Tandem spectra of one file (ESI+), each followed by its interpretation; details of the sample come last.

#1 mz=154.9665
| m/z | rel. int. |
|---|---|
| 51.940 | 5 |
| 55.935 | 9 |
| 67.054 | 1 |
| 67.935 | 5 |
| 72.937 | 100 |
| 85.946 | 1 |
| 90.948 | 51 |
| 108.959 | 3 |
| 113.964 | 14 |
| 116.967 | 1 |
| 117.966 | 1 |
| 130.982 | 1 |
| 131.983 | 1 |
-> Reads as inorganic or metal-containing ion. RT = 1.6 min

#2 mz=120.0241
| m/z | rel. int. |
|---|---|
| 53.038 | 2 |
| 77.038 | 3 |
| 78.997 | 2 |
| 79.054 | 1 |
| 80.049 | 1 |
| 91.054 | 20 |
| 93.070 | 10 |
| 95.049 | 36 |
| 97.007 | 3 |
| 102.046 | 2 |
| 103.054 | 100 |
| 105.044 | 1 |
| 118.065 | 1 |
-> No annotation. RT = 1.9 min

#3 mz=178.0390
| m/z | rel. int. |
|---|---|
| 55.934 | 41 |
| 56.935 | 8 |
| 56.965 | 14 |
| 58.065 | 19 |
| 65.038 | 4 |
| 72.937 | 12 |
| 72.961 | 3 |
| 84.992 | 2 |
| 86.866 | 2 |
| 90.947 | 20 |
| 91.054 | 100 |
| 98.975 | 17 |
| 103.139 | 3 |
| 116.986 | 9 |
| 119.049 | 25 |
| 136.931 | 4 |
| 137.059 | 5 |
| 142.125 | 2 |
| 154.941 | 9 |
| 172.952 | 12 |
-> Low-mass fragments fit 58.065 C3H8N+. RT = 2.4 min

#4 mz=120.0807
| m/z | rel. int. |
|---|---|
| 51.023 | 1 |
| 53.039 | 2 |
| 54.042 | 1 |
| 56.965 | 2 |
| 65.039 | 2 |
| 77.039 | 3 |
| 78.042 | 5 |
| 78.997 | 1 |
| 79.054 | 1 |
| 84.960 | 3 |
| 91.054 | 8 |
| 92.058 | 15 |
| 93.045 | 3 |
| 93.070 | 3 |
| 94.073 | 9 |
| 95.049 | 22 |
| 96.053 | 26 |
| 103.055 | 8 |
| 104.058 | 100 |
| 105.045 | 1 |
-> Ion formula C8H10N+; adduct and structure open. A better scan would help confirm this. Some main peaks are unassigned, so the spectrum may be mixed. RT = 1.9 min

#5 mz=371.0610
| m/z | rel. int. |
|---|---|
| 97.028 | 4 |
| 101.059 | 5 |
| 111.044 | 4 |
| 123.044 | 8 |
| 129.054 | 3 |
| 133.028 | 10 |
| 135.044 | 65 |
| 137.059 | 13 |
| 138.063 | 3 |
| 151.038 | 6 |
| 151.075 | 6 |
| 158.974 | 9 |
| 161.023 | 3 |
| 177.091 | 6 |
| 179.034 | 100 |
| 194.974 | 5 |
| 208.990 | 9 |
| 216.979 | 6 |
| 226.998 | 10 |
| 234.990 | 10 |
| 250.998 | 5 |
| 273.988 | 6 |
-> Tentative composition C15H15O11+. RT = 2.4 min

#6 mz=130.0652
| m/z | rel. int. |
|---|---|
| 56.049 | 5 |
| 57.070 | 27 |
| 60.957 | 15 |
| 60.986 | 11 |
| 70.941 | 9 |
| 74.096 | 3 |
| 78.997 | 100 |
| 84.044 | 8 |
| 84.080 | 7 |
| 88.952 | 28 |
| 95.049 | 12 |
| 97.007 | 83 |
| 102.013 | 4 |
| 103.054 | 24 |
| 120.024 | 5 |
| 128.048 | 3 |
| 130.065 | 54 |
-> Precursor loses HCN to 103.054. Ion formula C9H8N+; adduct and structure open. Some main peaks are unassigned, so the spectrum may be mixed. RT = 2.6 min

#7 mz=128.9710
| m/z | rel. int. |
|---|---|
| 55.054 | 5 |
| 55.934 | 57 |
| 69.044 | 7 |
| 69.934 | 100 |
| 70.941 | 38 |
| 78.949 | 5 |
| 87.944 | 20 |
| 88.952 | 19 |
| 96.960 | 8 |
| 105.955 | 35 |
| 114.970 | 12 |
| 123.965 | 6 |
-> Reads as inorganic or metal-containing ion. RT = 1.9 min

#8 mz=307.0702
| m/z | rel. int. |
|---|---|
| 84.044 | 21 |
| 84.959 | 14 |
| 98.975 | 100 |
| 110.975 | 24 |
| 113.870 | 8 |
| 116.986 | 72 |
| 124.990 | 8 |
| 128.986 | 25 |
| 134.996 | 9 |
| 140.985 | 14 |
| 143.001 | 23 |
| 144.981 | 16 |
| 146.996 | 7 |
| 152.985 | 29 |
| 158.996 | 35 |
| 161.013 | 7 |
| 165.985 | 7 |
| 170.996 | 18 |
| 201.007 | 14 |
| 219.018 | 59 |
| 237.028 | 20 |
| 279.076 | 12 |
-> Probably not a sample metabolite as such: calcium adduct ion, CaC10H19O8+. RT = 1.6 min

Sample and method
Sample origin: Piper arboreum
This injection: method: Orbitrap ID-X, LC-MS/MS
Data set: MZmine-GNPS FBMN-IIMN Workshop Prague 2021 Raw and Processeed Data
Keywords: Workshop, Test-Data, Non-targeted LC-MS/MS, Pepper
